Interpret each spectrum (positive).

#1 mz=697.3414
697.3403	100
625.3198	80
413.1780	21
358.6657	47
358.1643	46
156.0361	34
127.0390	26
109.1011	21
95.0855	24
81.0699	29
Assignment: Small ions: 127.0390 C6H7O3+, 109.1011 C8H13+, 95.0855 C7H11+, 81.0699 C6H9+. No confident formula. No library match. Observed at 11.1 min.

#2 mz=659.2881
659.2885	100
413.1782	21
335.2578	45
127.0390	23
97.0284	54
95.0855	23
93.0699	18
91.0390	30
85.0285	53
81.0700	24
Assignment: Ion C29H48NaO15+, likely [M+Na]+ of C29H48O15; structure open. Observed at 11.2 min.
Assigned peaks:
- 81.0700 C6H9+
- 85.0285 C4H5O2+
- 91.0390 C3H7O3+
- 93.0699 C7H9+
- 95.0855 C7H11+
- 97.0284 C5H5O2+
- 127.0390 C6H7O3+
- 335.2578 C21H35O3+
- 413.1782 C18H30NaO9+
- 659.2885 C29H48NaO15+ precursor

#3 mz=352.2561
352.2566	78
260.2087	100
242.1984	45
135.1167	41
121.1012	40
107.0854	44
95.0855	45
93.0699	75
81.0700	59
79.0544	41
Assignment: Composition C21H35O4+; not identified further. The selected precursor is its M+1 isotope peak. Observed at 11.2 min.

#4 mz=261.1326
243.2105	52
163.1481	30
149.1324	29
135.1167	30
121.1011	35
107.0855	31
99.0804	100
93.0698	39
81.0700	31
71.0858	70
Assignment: Best ion formula, uncertain: C12H21O6+. Observed at 11.3 min.
Assigned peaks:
- 71.0858 C5H11+
- 81.0700 C6H9+
- 93.0698 C7H9+
- 99.0804 C6H11O+
- 107.0855 C8H11+
- 121.1011 C9H13+
- 135.1167 C10H15+
- 149.1324 C11H17+

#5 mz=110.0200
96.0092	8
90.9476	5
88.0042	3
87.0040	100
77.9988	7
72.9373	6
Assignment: Likely magnesium adduct ion: MgC2H4N3O+. Observed at 11.5 min.

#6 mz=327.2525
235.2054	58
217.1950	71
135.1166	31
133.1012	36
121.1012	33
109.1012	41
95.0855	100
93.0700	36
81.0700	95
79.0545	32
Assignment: Tentatively the lipid MG 16:2 (C19H34O4, [M+H]+). Observed at 11.5 min.
Assigned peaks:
- 79.0545 C6H7+
- 81.0700 C6H9+
- 93.0700 C7H9+
- 95.0855 C7H11+
- 109.1012 C8H13+
- 121.1012 C9H13+
- 133.1012 C10H13+
- 135.1166 C10H15+
- 217.1950 C16H25+
- 235.2054 C16H27O+

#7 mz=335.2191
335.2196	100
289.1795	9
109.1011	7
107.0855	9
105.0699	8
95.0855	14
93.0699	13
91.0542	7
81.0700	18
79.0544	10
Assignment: Ion C18H32NaO4+, likely [M+Na]+ of C18H32O4; structure open. Observed at 11.6 min.
Assigned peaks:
- 79.0544 C6H7+
- 81.0700 C6H9+
- 91.0542 C7H7+
- 93.0699 C7H9+
- 95.0855 C7H11+
- 105.0699 C8H9+
- 107.0855 C8H11+
- 109.1011 C8H13+
- 335.2196 C18H32NaO4+ precursor

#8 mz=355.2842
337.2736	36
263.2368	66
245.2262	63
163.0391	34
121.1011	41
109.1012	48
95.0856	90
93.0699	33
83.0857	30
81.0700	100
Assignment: Ion C21H39O4+, likely [M+H]+ of C21H38O4; structure open. Observed at 11.6 min.
Assigned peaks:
- 81.0700 C6H9+
- 83.0857 C6H11+
- 93.0699 C7H9+
- 95.0856 C7H11+
- 109.1012 C8H13+
- 121.1011 C9H13+
- 245.2262 C18H29+
- 263.2368 C18H31O+
- 337.2736 C21H37O3+

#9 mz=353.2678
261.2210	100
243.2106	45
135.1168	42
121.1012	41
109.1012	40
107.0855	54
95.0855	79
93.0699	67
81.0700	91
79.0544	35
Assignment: Tentatively the lipid MG 18:3 (C21H36O4, [M+H]+). Observed at 11.6 min.
Assigned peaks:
- 79.0544 C6H7+
- 81.0700 C6H9+
- 93.0699 C7H9+
- 95.0855 C7H11+
- 107.0855 C8H11+
- 109.1012 C8H13+
- 121.1012 C9H13+
- 135.1168 C10H15+
- 243.2106 C18H27+
- 261.2210 C18H29O+

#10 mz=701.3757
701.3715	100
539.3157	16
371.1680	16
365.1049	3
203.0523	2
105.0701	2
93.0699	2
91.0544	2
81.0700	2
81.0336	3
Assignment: Small ions: 105.0701 C8H9+, 93.0699 C7H9+, 91.0544 C7H7+, 81.0700 C6H9+, 81.0336 C5H5O+. No confident formula. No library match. Observed at 11.6 min.

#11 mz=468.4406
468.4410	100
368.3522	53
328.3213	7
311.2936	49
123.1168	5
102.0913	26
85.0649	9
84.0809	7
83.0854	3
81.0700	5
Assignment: [M+H]+ of C29H57NO3; probably CCCCCCCCCCCCCCCCCC(=O)OCCN1C(C)(C)CC(O)CC1(C)C or a near isomer. Likely class: Fatty Acyls. Observed at 11.6 min.
Assigned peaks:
- 81.0700 C6H9+
- 83.0854 C6H11+
- 84.0809 C5H10N+
- 85.0649 C5H9O+
- 102.0913 C5H12NO+
- 123.1168 C9H15+
- 311.2936 C20H39O2+
- 328.3213 C20H42NO2+
- 368.3522 C23H46NO2+
- 468.4410 C29H58NO3+ precursor
Ranked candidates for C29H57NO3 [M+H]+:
- CCCCCCCCCCCCCCCCCC(=O)OCCN1C(C)(C)CC(O)CC1(C)C (0.71)
- none of these (0.29)

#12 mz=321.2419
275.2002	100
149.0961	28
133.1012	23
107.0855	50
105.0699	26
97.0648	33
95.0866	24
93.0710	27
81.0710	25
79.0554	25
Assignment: Tentatively the lipid FA 18:4;O ethyl ester (C20H32O3, [M+H]+). Observed at 11.7 min.
Assigned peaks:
- 97.0648 C6H9O+
- 105.0699 C8H9+
- 107.0855 C8H11+
- 133.1012 C10H13+
- 149.0961 C10H13O+
- 275.2002 C18H27O2+

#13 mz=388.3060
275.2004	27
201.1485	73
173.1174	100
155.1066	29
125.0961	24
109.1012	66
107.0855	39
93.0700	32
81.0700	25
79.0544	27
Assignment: Ion C21H42NO5+, likely [M+NH4]+ of C21H38O5; structure open. Observed at 11.7 min.
Assigned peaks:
- 79.0544 C6H7+
- 81.0700 C6H9+
- 93.0700 C7H9+
- 107.0855 C8H11+
- 109.1012 C8H13+
- 125.0961 C8H13O+
- 155.1066 C9H15O2+
- 173.1174 C9H17O3+
- 201.1485 C11H21O3+
- 275.2004 C18H27O2+

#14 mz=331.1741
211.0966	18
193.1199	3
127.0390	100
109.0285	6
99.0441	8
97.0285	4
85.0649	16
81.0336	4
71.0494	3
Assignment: Ranked ion formulas (unconfirmed): C16H27O7+, score 0.85. If right, neutral C16H26O7, [M+H]+. Under C16H27O7+: fragments: 211.0966 C11H15O4+, 127.0390 C6H7O3+, 109.0285 C6H5O2+, 99.0441 C5H7O2+, 85.0649 C5H9O+, 81.0336 C5H5O+. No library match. Observed at 11.7 min.

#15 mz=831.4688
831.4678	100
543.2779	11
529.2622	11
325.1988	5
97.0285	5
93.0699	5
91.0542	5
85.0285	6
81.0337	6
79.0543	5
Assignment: Small ions: 97.0285 C5H5O2+, 93.0699 C7H9+, 91.0542 C7H7+, 85.0285 C4H5O2+, 81.0337 C5H5O+, 79.0543 C6H7+. Possible markers: 91.0542 (benzyl or tropylium). No confident formula. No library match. Observed at 11.9 min.

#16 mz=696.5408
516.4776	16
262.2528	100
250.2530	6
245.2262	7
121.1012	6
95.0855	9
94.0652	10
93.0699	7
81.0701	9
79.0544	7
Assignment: Tentatively the lipid HexCer 34:3;O2 (C40H73NO8, [M+H]+). Observed at 11.9 min.
Assigned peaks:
- 79.0544 C6H7+
- 81.0701 C6H9+
- 93.0699 C7H9+
- 94.0652 C6H8N+
- 95.0855 C7H11+
- 121.1012 C9H13+
- 245.2262 C18H29+
- 250.2530 C17H32N+
- 262.2528 C18H32N+
- 516.4776 C34H62NO2+

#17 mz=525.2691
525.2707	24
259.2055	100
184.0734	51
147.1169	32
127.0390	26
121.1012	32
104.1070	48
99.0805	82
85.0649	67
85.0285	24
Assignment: Small ions: 147.1169 C11H15+, 127.0390 C6H7O3+, 121.1012 C9H13+, 104.1070 C5H14NO+, 99.0805 C6H11O+, 85.0649 C5H9O+, 85.0285 C4H5O2+. Possible markers: 104.1070 (choline). No confident formula. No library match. Observed at 11.9 min.

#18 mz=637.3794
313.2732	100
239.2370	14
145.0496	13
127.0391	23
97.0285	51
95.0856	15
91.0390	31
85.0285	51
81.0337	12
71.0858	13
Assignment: Best ion formula, uncertain: C31H57O13+. Observed at 12.0 min.
Assigned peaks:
- 71.0858 C5H11+
- 81.0337 C5H5O+
- 85.0285 C4H5O2+
- 91.0390 C3H7O3+
- 95.0856 C7H11+
- 97.0285 C5H5O2+
- 127.0391 C6H7O3+
- 145.0496 C6H9O4+
- 239.2370 C16H31O+
- 313.2732 C19H37O3+

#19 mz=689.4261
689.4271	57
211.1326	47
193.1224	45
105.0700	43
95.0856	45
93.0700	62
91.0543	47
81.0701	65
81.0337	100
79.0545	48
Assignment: Ranked ion formulas (unconfirmed): C39H61O10+, score 0.68. If right, neutral C39H60O10, [M+H]+. Under C39H61O10+: assigned ions: 211.1326 C12H19O3+, 193.1224 C12H17O2+, 105.0700 C8H9+, 95.0856 C7H11+, 93.0700 C7H9+, 91.0543 C7H7+, 81.0701 C6H9+, 81.0337 C5H5O+, 79.0545 C6H7+. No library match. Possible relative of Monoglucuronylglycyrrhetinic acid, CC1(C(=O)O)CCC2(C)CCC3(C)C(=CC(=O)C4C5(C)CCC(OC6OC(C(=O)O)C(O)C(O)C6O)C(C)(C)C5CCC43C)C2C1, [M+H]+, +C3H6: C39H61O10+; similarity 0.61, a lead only. Observed at 12.0 min.

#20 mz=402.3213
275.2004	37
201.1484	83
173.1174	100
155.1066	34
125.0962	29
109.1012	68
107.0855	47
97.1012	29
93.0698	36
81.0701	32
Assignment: Best ion formula, uncertain: C22H44NO5+. Observed at 12.1 min.
Assigned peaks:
- 81.0701 C6H9+
- 93.0698 C7H9+
- 97.1012 C7H13+
- 107.0855 C8H11+
- 109.1012 C8H13+
- 125.0962 C8H13O+
- 155.1066 C9H15O2+
- 173.1174 C9H17O3+
- 201.1484 C11H21O3+

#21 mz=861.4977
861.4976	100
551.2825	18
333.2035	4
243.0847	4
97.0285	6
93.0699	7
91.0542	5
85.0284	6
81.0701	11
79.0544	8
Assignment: Best ion formula, uncertain: C45H74NaO14+. This ion alone may not settle the call. Observed at 12.2 min.
Assigned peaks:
- 79.0544 C6H7+
- 81.0701 C6H9+
- 85.0284 C4H5O2+
- 91.0542 C7H7+
- 93.0699 C7H9+
- 97.0285 C5H5O2+
- 243.0847 C9H16NaO6+
- 333.2035 C18H30NaO4+
- 861.4976 C45H74NaO14+ precursor

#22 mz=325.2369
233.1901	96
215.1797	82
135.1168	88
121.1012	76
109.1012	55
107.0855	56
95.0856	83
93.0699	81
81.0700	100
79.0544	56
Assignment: Probably MG 16:3, C19H32O4, as [M+H]+. Observed at 12.2 min.
Assigned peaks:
- 79.0544 C6H7+
- 81.0700 C6H9+
- 93.0699 C7H9+
- 95.0856 C7H11+
- 107.0855 C8H11+
- 109.1012 C8H13+
- 121.1012 C9H13+
- 135.1168 C10H15+
- 215.1797 C16H23+
- 233.1901 C16H25O+

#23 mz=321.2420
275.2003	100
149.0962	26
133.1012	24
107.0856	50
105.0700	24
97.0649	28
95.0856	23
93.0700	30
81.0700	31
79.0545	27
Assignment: Tentatively the lipid FA 18:4;O ethyl ester (C20H32O3, [M+H]+). Observed at 12.2 min.
Assigned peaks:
- 79.0545 C6H7+
- 81.0700 C6H9+
- 93.0700 C7H9+
- 95.0856 C7H11+
- 97.0649 C6H9O+
- 105.0700 C8H9+
- 107.0856 C8H11+
- 133.1012 C10H13+
- 149.0962 C10H13O+
- 275.2003 C18H27O2+

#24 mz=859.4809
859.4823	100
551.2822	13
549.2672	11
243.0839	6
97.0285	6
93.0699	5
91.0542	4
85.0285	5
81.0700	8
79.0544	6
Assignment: Small ions: 97.0285 C5H5O2+, 93.0699 C7H9+, 91.0542 C7H7+, 85.0285 C4H5O2+, 81.0700 C6H9+, 79.0544 C6H7+. Possible markers: 91.0542 (benzyl or tropylium). No confident formula. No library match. Observed at 12.3 min.

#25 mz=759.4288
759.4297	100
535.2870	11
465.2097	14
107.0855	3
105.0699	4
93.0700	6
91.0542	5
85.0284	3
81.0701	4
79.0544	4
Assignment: Ion C40H64NaO12+, likely [M+Na]+ of C40H64O12; structure open. Observed at 12.3 min.
Assigned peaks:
- 79.0544 C6H7+
- 81.0701 C6H9+
- 85.0284 C4H5O2+
- 91.0542 C7H7+
- 93.0700 C7H9+
- 105.0699 C8H9+
- 107.0855 C8H11+
- 535.2870 C27H44NaO9+
- 759.4297 C40H64NaO12+ precursor

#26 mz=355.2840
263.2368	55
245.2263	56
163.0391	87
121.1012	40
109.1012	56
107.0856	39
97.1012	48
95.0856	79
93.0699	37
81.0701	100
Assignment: Ion C21H39O4+, likely [M+H]+ of C21H38O4; structure open. Likely class: Fatty Acyls. Observed at 12.4 min.
Assigned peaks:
- 81.0701 C6H9+
- 93.0699 C7H9+
- 95.0856 C7H11+
- 97.1012 C7H13+
- 107.0856 C8H11+
- 109.1012 C8H13+
- 121.1012 C9H13+
- 245.2263 C18H29+
- 263.2368 C18H31O+

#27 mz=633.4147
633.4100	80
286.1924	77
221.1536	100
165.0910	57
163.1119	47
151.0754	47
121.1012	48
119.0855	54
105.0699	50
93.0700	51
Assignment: Ranked ion formulas (unconfirmed): C40H57O6+, score 0.72. If right, neutral C40H56O6, [M+H]+. Under C40H57O6+: fragment formulas: 221.1536 C14H21O2+, 165.0910 C10H13O2+, 163.1119 C11H15O+, 151.0754 C9H11O2+, 121.1012 C9H13+, 119.0855 C9H11+, 105.0699 C8H9+, 93.0700 C7H9+. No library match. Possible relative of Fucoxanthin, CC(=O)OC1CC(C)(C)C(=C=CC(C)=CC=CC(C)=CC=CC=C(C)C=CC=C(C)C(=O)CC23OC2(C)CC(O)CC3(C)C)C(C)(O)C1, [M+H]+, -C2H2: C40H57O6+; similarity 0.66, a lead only. Observed at 12.4 min.

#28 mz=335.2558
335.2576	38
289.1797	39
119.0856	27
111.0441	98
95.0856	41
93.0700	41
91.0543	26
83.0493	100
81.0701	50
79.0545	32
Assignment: Best ion formula, uncertain: C21H35O3+. Observed at 12.4 min.
Assigned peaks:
- 79.0545 C6H7+
- 81.0701 C6H9+
- 83.0493 C5H7O+
- 91.0543 C7H7+
- 93.0700 C7H9+
- 95.0856 C7H11+
- 111.0441 C6H7O2+
- 119.0856 C9H11+
- 335.2576 C21H35O3+ precursor

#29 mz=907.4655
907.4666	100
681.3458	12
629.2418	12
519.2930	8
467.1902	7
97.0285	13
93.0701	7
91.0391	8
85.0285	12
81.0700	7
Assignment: Ion C45H72NaO17+, likely [M+Na]+ of C45H72O17; structure open. Observed at 12.4 min.
Assigned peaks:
- 81.0700 C6H9+
- 85.0285 C4H5O2+
- 91.0391 C3H7O3+
- 93.0701 C7H9+
- 97.0285 C5H5O2+
- 907.4666 C45H72NaO17+ precursor

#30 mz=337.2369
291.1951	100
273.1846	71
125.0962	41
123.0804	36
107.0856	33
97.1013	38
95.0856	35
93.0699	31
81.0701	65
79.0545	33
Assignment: Tentatively the lipid FA 18:4;O2 ethyl ester (C20H32O4, [M+H]+). Observed at 12.4 min.
Assigned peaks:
- 79.0545 C6H7+
- 81.0701 C6H9+
- 93.0699 C7H9+
- 95.0856 C7H11+
- 97.1013 C7H13+
- 107.0856 C8H11+
- 123.0804 C8H11O+
- 125.0962 C8H13O+
- 273.1846 C18H25O2+
- 291.1951 C18H27O3+

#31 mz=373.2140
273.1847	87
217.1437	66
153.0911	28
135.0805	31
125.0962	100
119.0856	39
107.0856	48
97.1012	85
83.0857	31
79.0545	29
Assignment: Small ions: 135.0805 C9H11O+, 125.0962 C8H13O+, 119.0856 C9H11+, 107.0856 C8H11+, 97.1012 C7H13+, 83.0857 C6H11+, 79.0545 C6H7+. Ranked ion formulas (unconfirmed): C19H34O5P+, score 0.39; C18H33N2O4S+, score 0.14. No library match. Observed at 12.4 min.

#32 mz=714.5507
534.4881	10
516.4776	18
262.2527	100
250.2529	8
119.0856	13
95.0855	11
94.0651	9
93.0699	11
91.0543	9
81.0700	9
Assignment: Tentatively the lipid HexCer 34:2;O3 (C40H75NO9, [M+H]+). Observed at 12.5 min.
Assigned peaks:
- 81.0700 C6H9+
- 91.0543 C7H7+
- 93.0699 C7H9+
- 94.0651 C6H8N+
- 95.0855 C7H11+
- 119.0856 C9H11+
- 250.2529 C17H32N+
- 262.2527 C18H32N+
- 516.4776 C34H62NO2+
- 534.4881 C34H64NO3+

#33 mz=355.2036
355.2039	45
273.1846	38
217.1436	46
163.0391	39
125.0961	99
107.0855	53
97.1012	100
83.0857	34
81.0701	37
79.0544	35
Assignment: Small ions: 125.0961 C8H13O+, 107.0855 C8H11+, 97.1012 C7H13+, 83.0857 C6H11+, 81.0701 C6H9+, 79.0544 C6H7+. No confident formula. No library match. Observed at 12.5 min.

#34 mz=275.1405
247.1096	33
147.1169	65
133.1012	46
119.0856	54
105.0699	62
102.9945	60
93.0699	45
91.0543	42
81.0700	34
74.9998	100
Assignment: Losses from the precursor: C2H4 to 247.1096. Small ions: 147.1169 C11H15+, 133.1012 C10H13+, 119.0856 C9H11+, 105.0699 C8H9+, 93.0699 C7H9+, 91.0543 C7H7+, 81.0700 C6H9+. Possible markers: 91.0543 (benzyl or tropylium). Ranked ion formulas (unconfirmed): C13H24O4P+, score 0.23. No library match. Observed at 12.5 min.

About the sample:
Species: Solanum lycopersicum
Acquired on: Q Exactive
Preparation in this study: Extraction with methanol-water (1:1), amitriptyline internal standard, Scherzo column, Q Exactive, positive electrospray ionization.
Time: 3 days post planting
Method: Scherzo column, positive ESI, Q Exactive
Extract: methanol-water (1:1)
Material: Seedling
Dataset: Tomato Endophyte Positive Mode
Tags: Tomato, Endophyte
